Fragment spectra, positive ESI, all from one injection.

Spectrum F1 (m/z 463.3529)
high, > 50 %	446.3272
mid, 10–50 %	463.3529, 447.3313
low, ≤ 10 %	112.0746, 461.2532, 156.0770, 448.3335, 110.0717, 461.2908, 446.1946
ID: Mass differences fit NH3 to 446.3272. Ion formula probably C27H47N2O4+. This scan alone may not settle the call. (p = 0.83). RT 286 s.

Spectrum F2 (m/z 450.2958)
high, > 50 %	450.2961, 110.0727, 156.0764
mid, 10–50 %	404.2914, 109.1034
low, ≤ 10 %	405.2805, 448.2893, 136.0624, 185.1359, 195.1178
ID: Mass differences fit CH2O2 to 404.2914. Peaks explained: 404.2914 C23H38N3O3+, 195.1178 C15H15+, 136.0624 C4H10NO4+, 110.0727 C5H8N3+. Ion formula probably C24H40N3O5+. (p = 0.54). RT 294 s.

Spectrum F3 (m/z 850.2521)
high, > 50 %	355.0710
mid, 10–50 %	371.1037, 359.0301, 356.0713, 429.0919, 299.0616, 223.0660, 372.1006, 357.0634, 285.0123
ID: Reads as siloxane background ion. (p = 0.95). RT 653 s.

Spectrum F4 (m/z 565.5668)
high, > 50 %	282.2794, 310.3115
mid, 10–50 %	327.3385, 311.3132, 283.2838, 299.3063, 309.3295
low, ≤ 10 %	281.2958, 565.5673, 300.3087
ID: Fragment formulas: 327.3385 C20H43N2O+, 310.3115 C20H40NO+, 309.3295 C20H41N2+, 299.3063 C18H39N2O+, 282.2794 C18H36NO+, 281.2958 C18H37N2+. Likely N-[2-(hexadecanoylamino)ethyl]octadecanamide, CCCCCCCCCCCCCCCCCC(=O)NCCNC(=O)CCCCCCCCCCCCCCC or a close isomer (C36H72N2O2, [M+H]+). (p = 0.73). RT 643 s.
Candidates for C36H72N2O2 [M+H]+, with the chance of each: N-[2-(hexadecanoylamino)ethyl]octadecanamide, CCCCCCCCCCCCCCCCCC(=O)NCCNC(=O)CCCCCCCCCCCCCCC 73% | something else 27%

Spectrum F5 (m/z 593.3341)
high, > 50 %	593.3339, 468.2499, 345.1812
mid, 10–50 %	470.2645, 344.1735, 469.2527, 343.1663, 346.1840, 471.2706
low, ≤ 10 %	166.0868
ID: Tentatively Urobilinogen, CCC1=C(C)C(Cc2[nH]c(Cc3[nH]c(CC4NC(=O)C(C)=C4CC)c(C)c3CCC(=O)O)c(CCC(=O)O)c2C)NC1=O (C33H44N4O6, [M+H]+). Likely class: Tetrapyrroles and derivatives. (p = 0.59). RT 289 s.
Candidates for C33H44N4O6 [M+H]+, with the chance of each: Urobilinogen, CCC1=C(C)C(Cc2[nH]c(Cc3[nH]c(CC4NC(=O)C(C)=C4CC)c(C)c3CCC(=O)O)c(CCC(=O)O)c2C)NC1=O 59% | CCC=C(C)C(Cc1[nH]c(C=C2N=C(CC3NC(=O)C(C)=C3CC)C(C)=C2CCC(=O)O)c(CCC(=O)O)c1C)NC=O 4% | CCC1=C(C)C(Cc2[nH]c(Cc3[nH]c(CC4NC(=O)C(CC)=C4C)c(C)c3CCC(=O)O)c(CCC(=O)O)c2C)NC1=O 4% | something else 33%

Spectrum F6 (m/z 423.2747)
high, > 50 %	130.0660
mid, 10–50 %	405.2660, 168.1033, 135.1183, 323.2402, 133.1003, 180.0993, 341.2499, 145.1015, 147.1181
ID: Mass differences fit H2O to 405.2660. Ion formula C24H39O6+; adduct and structure open. This scan alone may not settle the call. RT 346 s.

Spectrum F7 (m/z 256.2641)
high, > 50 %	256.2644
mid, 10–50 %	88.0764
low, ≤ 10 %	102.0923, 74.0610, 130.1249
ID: Peaks explained: 102.0923 C5H12NO+, 88.0764 C4H10NO+, 74.0610 C3H8NO+. Tentatively Palmitamide, CCCCCCCCCCCCCCCC(N)=O or a related isomer (C16H33NO, [M+H]+). (p = 0.62). RT 495 s.
Candidates for C16H33NO [M+H]+, with the chance of each: Palmitamide, CCCCCCCCCCCCCCCC(N)=O 44% | N-tetradecylacetamide, CCCCCCCCCCCCCCNC(C)=O 4% | something else 52%

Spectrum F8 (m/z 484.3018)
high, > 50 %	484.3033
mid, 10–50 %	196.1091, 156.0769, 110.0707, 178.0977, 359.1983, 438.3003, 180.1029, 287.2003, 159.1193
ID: Mass differences fit CH2O2 to 438.3003. RT 280 s.

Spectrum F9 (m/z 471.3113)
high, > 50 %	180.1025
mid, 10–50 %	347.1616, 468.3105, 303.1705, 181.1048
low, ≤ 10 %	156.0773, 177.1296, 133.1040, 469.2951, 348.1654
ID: Small ions: 156.0773 C6H10N3O2+. RT 290 s.

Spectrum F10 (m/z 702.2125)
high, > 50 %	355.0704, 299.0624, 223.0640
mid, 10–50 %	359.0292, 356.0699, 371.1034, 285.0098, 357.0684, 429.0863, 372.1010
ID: Reads as siloxane background ion. (p = 0.95). RT 592 s.

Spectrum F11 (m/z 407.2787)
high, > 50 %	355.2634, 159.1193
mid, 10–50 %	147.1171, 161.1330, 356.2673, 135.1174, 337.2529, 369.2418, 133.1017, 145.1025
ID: Peaks explained: 161.1330 C12H17+, 147.1171 C11H15+. Ion formula C24H39O5+; adduct and structure open. Likely class: Steroids and steroid derivatives. (p = 1.00). RT 344 s.

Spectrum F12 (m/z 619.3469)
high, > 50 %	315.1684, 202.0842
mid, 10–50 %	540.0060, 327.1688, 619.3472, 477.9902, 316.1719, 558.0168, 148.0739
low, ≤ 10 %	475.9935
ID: [M+Na]+ of C33H48N4O6, probably Stercobilinogen, CCC1C(=O)NC(Cc2[nH]c(Cc3[nH]c(CC4NC(=O)C(C)C4CC)c(C)c3CCC(=O)O)c(CCC(=O)O)c2C)C1C. (p = 0.71). RT 363 s.
Candidates for C33H48N4O6 [M+Na]+, with the chance of each: Stercobilinogen, CCC1C(=O)NC(Cc2[nH]c(Cc3[nH]c(CC4NC(=O)C(C)C4CC)c(C)c3CCC(=O)O)c(CCC(=O)O)c2C)C1C 71% | something else 29%

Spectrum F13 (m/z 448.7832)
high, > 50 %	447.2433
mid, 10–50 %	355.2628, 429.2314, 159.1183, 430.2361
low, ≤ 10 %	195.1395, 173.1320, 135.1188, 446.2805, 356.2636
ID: Small ions: 159.1183 C12H15+. RT 339 s.

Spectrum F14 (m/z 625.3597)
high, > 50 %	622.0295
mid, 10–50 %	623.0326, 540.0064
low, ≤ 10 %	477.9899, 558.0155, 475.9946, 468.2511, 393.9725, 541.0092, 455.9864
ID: Ion formula probably C34H49N4O7+. This scan alone may not settle the call. Much of the strong signal is not assigned to this ion. RT 297 s.

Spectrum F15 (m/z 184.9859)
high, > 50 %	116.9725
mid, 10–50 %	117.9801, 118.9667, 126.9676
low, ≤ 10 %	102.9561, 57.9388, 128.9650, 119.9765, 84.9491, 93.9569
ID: Reads as inorganic or metal-containing ion. (p = 0.80). RT 677 s.

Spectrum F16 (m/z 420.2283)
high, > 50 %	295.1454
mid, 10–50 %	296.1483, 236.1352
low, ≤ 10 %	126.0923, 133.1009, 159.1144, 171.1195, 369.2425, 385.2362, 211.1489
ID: Fragments: 295.1454 C18H19N2O2+, 211.1489 C16H19+, 159.1144 C7H15N2O2+, 126.0923 C7H12NO+. Ion formula probably C25H30N3O3+. (p = 0.71). RT 288 s.

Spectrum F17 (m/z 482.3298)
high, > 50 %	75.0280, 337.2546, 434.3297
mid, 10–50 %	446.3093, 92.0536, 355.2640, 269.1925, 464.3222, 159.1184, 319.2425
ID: Mass differences fit H2O to 464.3222, 2 H2O to 446.3093, CH4S to 434.3297. Assigned ions: 464.3222 C27H46NO3S+, 446.3093 C27H44NO2S+, 355.2640 C24H35O2+, 337.2546 C24H33O+, 159.1184 C12H15+, 92.0536 C3H10NS+. Likely formula C27H47NO4S ([M+H]+, ion C27H48NO4S+). (p = 0.93). RT 348 s.
Candidates for C27H47NO4S [M+H]+, with the chance of each: CSCCNC(=O)CCC(C)C1CCC2C3C(O)C(O)C4CC(O)CCC4(C)C3CCC12C 50% | CSCCNC(=O)CCC(C)C1CCC2C3C(O)CC4CC(O)CCC4(C)C3CC(O)C12C 11% | CSCCNC1CCC2(C)C(C1)CC(O)C1C2CC(O)C2(C)C(C(C)CCC(=O)O)CCC12 4% | something else 35%

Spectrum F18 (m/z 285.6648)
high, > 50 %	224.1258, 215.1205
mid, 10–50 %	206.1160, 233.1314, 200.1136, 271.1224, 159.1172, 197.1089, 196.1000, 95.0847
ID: Not annotated. RT 334 s.

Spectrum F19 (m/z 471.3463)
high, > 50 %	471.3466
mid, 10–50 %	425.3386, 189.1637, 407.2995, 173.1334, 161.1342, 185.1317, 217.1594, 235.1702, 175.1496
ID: Peaks explained: 407.2995 C28H39O2+, 189.1637 C14H21+, 173.1334 C13H17+, 161.1342 C12H17+. Ion formula C30H47O4+; adduct and structure open. (p = 1.00). RT 433 s.

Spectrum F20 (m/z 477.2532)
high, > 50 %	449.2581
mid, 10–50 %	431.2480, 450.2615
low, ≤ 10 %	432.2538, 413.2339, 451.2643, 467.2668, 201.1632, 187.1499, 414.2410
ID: Mass differences fit CO to 449.2581, CH2O2 to 431.2480. RT 363 s.

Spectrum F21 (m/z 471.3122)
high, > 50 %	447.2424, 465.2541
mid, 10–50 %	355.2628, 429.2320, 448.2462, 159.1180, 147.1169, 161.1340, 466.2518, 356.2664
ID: Small ions: 161.1340 C12H17+, 159.1180 C12H15+. RT 336 s.

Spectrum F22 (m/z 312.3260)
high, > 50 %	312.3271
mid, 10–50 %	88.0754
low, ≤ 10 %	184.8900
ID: Ion formula C20H42NO+; adduct and structure open. (p = 0.93). RT 556 s.

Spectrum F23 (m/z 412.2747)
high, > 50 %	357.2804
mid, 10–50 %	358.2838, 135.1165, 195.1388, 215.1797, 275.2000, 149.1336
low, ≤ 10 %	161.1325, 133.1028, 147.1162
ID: Small ions: 149.1336 C11H17+, 133.1028 C10H13+. RT 400 s.

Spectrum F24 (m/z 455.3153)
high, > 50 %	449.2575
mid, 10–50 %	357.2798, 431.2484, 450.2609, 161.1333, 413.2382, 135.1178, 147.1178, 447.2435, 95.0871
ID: Small ions: 161.1333 C12H17+, 147.1178 C11H15+, 135.1178 C10H15+, 95.0871 C7H11+. RT 370 s.

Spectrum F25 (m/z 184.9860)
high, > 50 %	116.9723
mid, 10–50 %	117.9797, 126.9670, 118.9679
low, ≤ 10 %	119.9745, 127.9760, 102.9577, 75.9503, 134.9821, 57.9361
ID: Reads as inorganic or metal-containing ion. (p = 0.80). RT 644 s.

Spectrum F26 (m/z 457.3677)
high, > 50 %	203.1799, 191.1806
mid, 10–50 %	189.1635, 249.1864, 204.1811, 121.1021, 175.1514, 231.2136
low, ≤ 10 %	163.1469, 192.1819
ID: Tentatively Oleanolic acid, CC1(C)CCC2(C(=O)O)CCC3(C)C(=CCC4C5(C)CCC(O)C(C)(C)C5CCC43C)C2C1 or a related isomer (C30H48O3, [M+H]+). (p = 0.69). RT 489 s.
Candidates for C30H48O3 [M+H]+, with the chance of each: Oleanolic acid, CC1(C)CCC2(C(=O)O)CCC3(C)C(=CCC4C5(C)CCC(O)C(C)(C)C5CCC43C)C2C1 21% | Ursolic acid, CC1CCC2(C(=O)O)CCC3(C)C(=CCC4C5(C)CCC(O)C(C)(C)C5CCC43C)C2C1C 12% | Katonic acid, CC1(C(=O)O)CCC2(C)CCC3(C)C(=CCC4C5(C)CCC(O)C(C)(C)C5CCC43C)C2C1 7% | Ursolic acid (Malol), CC1CC(C(=O)O)C2CCC3(C)C(=CCC4C5(C)CCC(O)C(C)(C)C5CCC43C)C2C1C 5% | Oleanolic Acid (Caryophyllin), CC1(C)CC(C(=O)O)C2CCC3(C)C(=CCC4C5(C)CCC(O)C(C)(C)C5CCC43C)C2C1 5% | something else 50%

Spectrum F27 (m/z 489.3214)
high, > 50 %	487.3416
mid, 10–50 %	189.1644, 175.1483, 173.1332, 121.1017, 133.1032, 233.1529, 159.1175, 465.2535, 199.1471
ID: Main product ions: 189.1644 C14H21+, 175.1483 C13H19+, 173.1332 C13H17+, 159.1175 C12H15+, 121.1017 C9H13+. Ion formula C29H45O6+; adduct and structure open. RT 342 s.

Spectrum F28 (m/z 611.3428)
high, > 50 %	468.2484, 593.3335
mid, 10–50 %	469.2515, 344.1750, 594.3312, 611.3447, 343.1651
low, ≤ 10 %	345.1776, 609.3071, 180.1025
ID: Mass differences fit H2O to 593.3335. Fragments: 593.3335 C33H45N4O6+, 180.1025 C10H14NO2+. Likely formula C33H46N4O7 ([M+H]+, ion C33H47N4O7+). Likely class: Tetrapyrroles and derivatives. (p = 0.92). RT 283 s.

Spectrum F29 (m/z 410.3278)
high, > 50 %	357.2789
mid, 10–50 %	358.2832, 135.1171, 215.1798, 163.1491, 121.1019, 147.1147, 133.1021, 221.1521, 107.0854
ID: Fragments: 357.2789 C24H37O2+, 215.1798 C16H23+, 163.1491 C12H19+, 135.1171 C10H15+, 133.1021 C10H13+, 121.1019 C9H13+. Likely Deoxycholic acid, CC(CCC(=O)O)C1CCC2C3CCC4CC(O)CCC4(C)C3CC(O)C12C or a close isomer (C24H40O4, [M+NH4]+). Likely class: Steroids and steroid derivatives. (p = 0.83). RT 401 s.
Candidates for C24H40O4 [M+NH4]+, with the chance of each: Deoxycholic acid, CC(CCC(=O)O)C1CCC2C3CCC4CC(O)CCC4(C)C3CC(O)C12C 41% | Hyodeoxycholic acid, CC(CCC(=O)O)C1CCC2C3CC(O)C4CC(O)CCC4(C)C3CCC12C 8% | ChenoDeoxyCholic acid, CC(CCC(=O)O)C1CCC2C3C(O)CC4CC(O)CCC4(C)C3CCC12C 8% | CC(CCC(=O)O)C1CCC2C3CCC4CC(O)CCC4(C)C3C(O)CC12C 4% | 11beta,12beta-Dihydroxy-5beta-cholan-24-oic Acid, CC(CCC(=O)O)C1CCC2C3CCC4CCCCC4(C)C3C(O)C(O)C12C 4% | something else 35%

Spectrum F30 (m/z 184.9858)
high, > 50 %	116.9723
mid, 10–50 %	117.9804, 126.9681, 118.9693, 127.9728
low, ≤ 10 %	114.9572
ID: Reads as inorganic or metal-containing ion. (p = 0.80). RT 614 s.

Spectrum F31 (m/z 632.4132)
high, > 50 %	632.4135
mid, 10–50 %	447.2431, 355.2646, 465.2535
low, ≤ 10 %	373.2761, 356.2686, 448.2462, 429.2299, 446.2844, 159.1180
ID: Small ions: 159.1180 C12H15+. RT 337 s.

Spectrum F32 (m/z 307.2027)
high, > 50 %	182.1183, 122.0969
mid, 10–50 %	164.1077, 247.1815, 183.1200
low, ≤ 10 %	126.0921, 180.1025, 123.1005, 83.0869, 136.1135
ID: Mass differences fit C2H4O2 to 247.1815. Main product ions: 247.1815 C15H23N2O+, 182.1183 C10H16NO2+, 180.1025 C10H14NO2+, 164.1077 C10H14NO+, 126.0921 C7H12NO+, 122.0969 C8H12N+. Ion formula probably C17H27N2O3+. (p = 0.51). RT 307 s.

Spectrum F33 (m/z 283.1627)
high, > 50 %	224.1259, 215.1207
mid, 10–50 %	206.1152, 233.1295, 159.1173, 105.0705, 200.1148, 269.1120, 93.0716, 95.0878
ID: No confident match or formula. RT 333 s.

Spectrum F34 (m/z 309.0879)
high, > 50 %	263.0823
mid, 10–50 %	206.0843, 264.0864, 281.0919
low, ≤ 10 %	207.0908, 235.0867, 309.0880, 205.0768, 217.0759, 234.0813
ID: Mass differences fit CH2O2 to 263.0823. Main product ions: 281.0919 C16H13N2O3+, 263.0823 C16H11N2O2+, 235.0867 C15H11N2O+, 205.0768 C14H9N2+. [M+H]+ of C17H12N2O4, probably Flazin, O=C(O)c1cc2c([nH]c3ccccc32)c(-c2ccc(CO)o2)n1. (p = 0.81). RT 291 s.
Candidates for C17H12N2O4 [M+H]+, with the chance of each: Flazin, O=C(O)c1cc2c([nH]c3ccccc32)c(-c2ccc(CO)o2)n1 81% | something else 19%

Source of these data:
Organism or sample type: Rattus norvegicus
Acquired on: impact
Preparation in this study: Cecal contents weighed and extracted with added solvent in deep-well plate; C18 reversed-phase UHPLC, Bruker maXis Impact, positive mode LC-MS/MS.
This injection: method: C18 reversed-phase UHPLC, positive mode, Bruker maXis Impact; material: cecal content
